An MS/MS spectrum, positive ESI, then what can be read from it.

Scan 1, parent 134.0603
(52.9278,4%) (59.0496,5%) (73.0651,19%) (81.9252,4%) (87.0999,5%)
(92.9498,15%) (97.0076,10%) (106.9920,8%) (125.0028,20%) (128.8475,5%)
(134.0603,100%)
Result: Ion formula probably C8H8NO+. The call may need more than this one scan. tR 2.3 min.

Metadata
Organism or sample type: Homo sapiens
MS platform: Q Exactive
Material: serum
Title: U19 T1000 Serum Untargeted Metabolomics
Keywords: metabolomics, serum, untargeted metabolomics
